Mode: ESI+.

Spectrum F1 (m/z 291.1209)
strong (>30%): 233.079 [C11H14NaO4+ (C3H6O lost)] 291.121 [precursor]
medium (5-30%): 95.086 [C7H11+] 97.065 [C6H9O+] 97.102 [C7H13+] 109.065 [C7H9O+] 115.076 [C6H11O2+] 123.081 169.086 [C9H13O3+] 189.089 [C10H14NaO2+]
weak (<5%): 95.050 99.045 101.060 [C5H9O2+] 103.040 111.081 113.060 [C6H9O2+] 121.102 [C9H13+] 127.076 155.107 [C9H15O2+] 234.082 238.116
Call: Ion formula probably C14H20NaO5+. Retention 10.7 min.

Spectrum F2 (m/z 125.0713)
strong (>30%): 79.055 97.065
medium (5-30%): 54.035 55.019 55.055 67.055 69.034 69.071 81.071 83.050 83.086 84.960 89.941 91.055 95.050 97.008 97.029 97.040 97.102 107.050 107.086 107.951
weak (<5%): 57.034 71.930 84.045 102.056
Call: C6H9N2O+; most likely C6H8N2O as [M+H]+. No structure assigned. Retention 10.8 min.

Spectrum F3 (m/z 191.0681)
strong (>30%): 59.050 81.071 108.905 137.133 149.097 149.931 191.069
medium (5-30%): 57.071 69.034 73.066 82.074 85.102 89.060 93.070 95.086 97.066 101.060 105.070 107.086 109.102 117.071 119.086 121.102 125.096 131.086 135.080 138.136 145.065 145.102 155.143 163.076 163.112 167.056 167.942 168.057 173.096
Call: The ion is C9H12NaO3+. Another ion of the same compound would help confirm this. Some main peaks are unassigned, so the spectrum may be mixed. Retention 10.8 min.

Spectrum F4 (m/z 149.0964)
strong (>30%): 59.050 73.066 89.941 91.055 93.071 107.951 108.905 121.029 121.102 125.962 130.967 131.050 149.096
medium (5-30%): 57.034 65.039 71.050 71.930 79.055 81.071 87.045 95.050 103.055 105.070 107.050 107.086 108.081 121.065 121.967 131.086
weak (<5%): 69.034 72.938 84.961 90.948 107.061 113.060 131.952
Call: The ion is C10H13O+. A better scan would help confirm this. Retention 10.8 min.

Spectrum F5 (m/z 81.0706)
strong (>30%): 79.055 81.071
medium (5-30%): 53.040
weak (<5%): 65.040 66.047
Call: The ion is C6H9+. May be an in-source fragment. Retention 10.8 min.

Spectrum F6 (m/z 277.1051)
strong (>30%): 277.106 [precursor]
medium (5-30%): 97.066 [C6H9O+] 113.060 [C6H9O2+] 189.089 [C10H14NaO2+ (C3H4O3 lost)] 223.133 235.170
weak (<5%): 57.071 [C4H9+] 81.071 [C6H9+] 93.071 [C7H9+] 95.086 [C7H11+] 99.045 [C5H7O2+] 99.081 [C6H11O+] 101.060 [C5H9O2+] 109.065 [C7H9O+] 109.102 [C8H13+] 111.081 [C7H11O+] 115.076 [C6H11O2+] 121.101 [C9H13+] 123.045 [C7H7O2+] 123.081 127.076 [C7H11O2+] 133.102 [C10H13+] 137.096 [C9H13O+] 153.092 [C9H13O2+] 161.096 169.086 [C9H13O3+] 177.128 195.139 201.076 [C9H13O5+ (C4H5Na lost)] 205.123 219.064 [C10H12NaO4+ (C3H6O lost)] 224.137 231.099 [C12H16NaO3+ (CH2O2 lost)] 241.144 242.147 259.095 [C13H16NaO4+ (H2O lost)]
Call: C13H18NaO5+; most likely C13H18O5 as [M+Na]+. No structure assigned. Retention 10.8 min.

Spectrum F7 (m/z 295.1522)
strong (>30%): 295.152 [precursor]
medium (5-30%): 237.110 [C11H18NaO4+ (C3H6O lost)]
weak (<5%): 95.086 [C7H11+] 97.065 [C6H9O+] 99.045 101.060 107.086 109.065 [C7H9O+] 111.045 [C6H7O2+] 111.081 113.060 [C6H9O2+] 119.085 [C9H11+] 121.101 123.042 [C5H8NaO2+] 123.081 125.021 125.060 [C7H9O2+] 135.081 137.060 [C8H9O2+] 139.075 [C8H11O2+] 179.068 [C8H12NaO3+] 191.069 193.084 193.122 195.100 [C9H16NaO3+] 199.111 207.100 217.123 [C14H17O2+ (H7NaO3 lost)] 219.100 [C11H16NaO3+ (C3H8O2 lost)] 231.138 233.115 235.094 [C11H16NaO4+ (C3H8O lost)] 249.110 [C12H18NaO4+ (C2H6O lost)] 249.148 277.106 277.142 [C14H22NaO4+ (H2O lost)]
Call: Ion formula probably C14H24NaO5+. Retention 10.8 min.

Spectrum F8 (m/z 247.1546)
strong (>30%): 95.086 [C7H11+] 97.065 [C6H9O+] 115.076 [C6H11O2+] 123.117 [C9H15+]
medium (5-30%): 59.050 [C3H7O+] 67.055 [C5H7+] 81.071 [C6H9+] 93.071 [C7H9+] 99.081 [C6H11O+] 101.060 [C5H9O2+] 107.086 [C8H11+] 109.065 [C7H9O+] 109.102 [C8H13+] 111.081 [C7H11O+] 113.060 [C6H9O2+] 117.055 [C5H9O3+] 121.102 [C9H13+] 123.081 133.102 [C10H13+] 151.112 [C10H15O+ (C2H8O4 lost)] 153.091 [C9H13O2+ (C3H10O3 lost)] 169.123 [C10H17O2+ (C2H6O3 lost)] 171.066
weak (<5%): 55.055 57.071 [C4H9+] 69.071 [C5H9+] 71.050 [C4H7O+] 75.045 [C3H7O2+] 83.050 [C5H7O+] 83.086 99.045 111.045 [C6H7O2+] 125.097 [C8H13O+] 152.115 155.107 [C9H15O2+ (C3H8O3 lost)] 193.122
Call: C12H23O5+; most likely C12H22O5 as [M+H]+. No structure assigned. Retention 10.8 min.

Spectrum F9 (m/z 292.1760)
strong (>30%): 59.050 [C3H7O+] 97.065 [C6H9O+] 101.060 [C5H9O2+] 109.065 [C7H9O+] 115.076 [C6H11O2+] 123.081 131.071 [C6H11O3+] 169.087
medium (5-30%): 81.071 [C6H9+] 93.071 [C7H9+] 95.086 [C7H11+] 99.045 [C5H7O2+] 99.081 [C6H11O+] 111.045 [C6H7O2+] 111.081 [C7H11O+] 113.061 [C6H9O2+] 121.102 [C9H13+] 123.117 [C9H15+] 125.060 [C7H9O2+] 127.076 [C7H11O2+] 137.097 [C9H13O+] 141.091 [C8H13O2+] 149.097 [C10H13O+] 155.107 [C9H15O2+] 167.107 [C10H15O2+] 179.107 [C11H15O2+] 191.106 233.079 235.094 239.128 [C13H19O4+ (2 H2O + NH3 lost)] 251.126
weak (<5%): 103.040 107.086 [C8H11+] 109.102 [C8H13+] 135.081 257.139
Call: C13H26NO6+; most likely C13H22O6 as [M+NH4]+. No structure assigned. Retention 10.8 min.

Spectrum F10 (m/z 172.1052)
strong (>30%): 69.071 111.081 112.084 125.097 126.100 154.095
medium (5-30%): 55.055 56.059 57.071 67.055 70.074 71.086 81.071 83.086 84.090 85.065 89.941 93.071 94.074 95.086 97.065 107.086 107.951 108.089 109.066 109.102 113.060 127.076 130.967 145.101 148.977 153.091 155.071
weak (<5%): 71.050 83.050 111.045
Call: C9H15O3+; most likely C9H14O3 as [M+H]+. No structure assigned. What was isolated is the M+1 isotope of that ion. Retention 10.9 min.

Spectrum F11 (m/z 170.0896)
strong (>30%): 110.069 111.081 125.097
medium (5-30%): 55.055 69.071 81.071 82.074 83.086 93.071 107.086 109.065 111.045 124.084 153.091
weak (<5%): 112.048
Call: The ion is C9H13O3+. What was isolated is the M+1 isotope of that ion. Retention 10.9 min.

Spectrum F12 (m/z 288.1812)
strong (>30%): 113.060 [C6H9O2+] 169.123 [C10H17O2+]
medium (5-30%): 95.086 [C7H11+] 97.066 [C6H9O+] 103.040 [C4H7O3+] 111.081 [C7H11O+] 115.076 [C6H11O2+] 123.081 123.117 [C9H15+] 151.112 [C10H15O+] 217.123 [C14H17O2+ (H9NO3 lost)] 235.134 [C14H19O3+ (2 H2O + NH3 lost)] 253.144 [C14H21O4+ (H2O + NH3 lost)]
weak (<5%): 69.071 93.070 99.045 101.060 [C5H9O2+] 107.086 109.066 109.102 [C8H13+] 125.060 [C7H9O2+] 153.091 175.112 189.128 [C13H17O+ (CH9NO4 lost)] 193.123 [C12H17O2+ (C2H9NO3 lost)]
Call: C14H26NO5+; most likely C14H22O5 as [M+NH4]+. No structure assigned. Retention 10.9 min.

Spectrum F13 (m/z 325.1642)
strong (>30%): 97.065 [C6H9O+] 123.081 193.084 [C9H14NaO3+] 325.163 [precursor]
medium (5-30%): 93.071 [C7H9+] 95.050 [C6H7O+] 95.086 [C7H11+] 99.045 [C5H7O2+] 101.060 [C5H9O2+] 107.086 [C8H11+] 109.065 [C7H9O+] 109.102 [C8H13+] 111.045 [C6H7O2+] 111.081 [C7H11O+] 113.060 [C6H9O2+] 115.076 [C6H11O2+] 121.102 [C9H13+] 125.060 [C7H9O2+] 127.076 [C7H11O2+] 135.081 [C9H11O+] 137.060 [C8H9O2+] 137.096 [C9H13O+] 139.076 [C8H11O2+] 151.076 [C9H11O2+] 153.054 153.091 [C9H13O2+] 161.096 [C11H13O+] 163.074 [C8H12NaO2+] 165.091 [C10H13O2+] 177.091 179.107 [C11H15O2+] 181.085 [C8H14NaO3+] 183.063 [C7H12NaO4+] 249.112 267.121 [C12H20NaO5+ (C3H6O lost)] 307.153 [C15H24NaO5+ (H2O lost)]
Call: Ion formula probably C15H26NaO6+. Retention 10.9 min.

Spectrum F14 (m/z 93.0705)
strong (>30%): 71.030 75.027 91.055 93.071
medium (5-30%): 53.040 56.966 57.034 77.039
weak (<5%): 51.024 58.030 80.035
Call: The ion is C7H9+. May be an in-source fragment. Retention 11.0 min.

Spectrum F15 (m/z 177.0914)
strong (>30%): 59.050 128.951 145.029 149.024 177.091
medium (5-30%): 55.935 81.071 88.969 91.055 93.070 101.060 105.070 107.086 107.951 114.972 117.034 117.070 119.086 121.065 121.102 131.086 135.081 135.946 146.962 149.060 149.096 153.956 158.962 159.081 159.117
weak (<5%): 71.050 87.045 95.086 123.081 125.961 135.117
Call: C11H13O2+; most likely C11H12O2 as [M+H]+. No structure assigned. Retention 11.0 min.

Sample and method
Source given for the study: C57BL/6
Mass spectrometer: Q-Exactive
Study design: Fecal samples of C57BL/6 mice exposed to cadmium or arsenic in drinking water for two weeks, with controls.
Method: nanoLC Q-Exactive positive DDA
Data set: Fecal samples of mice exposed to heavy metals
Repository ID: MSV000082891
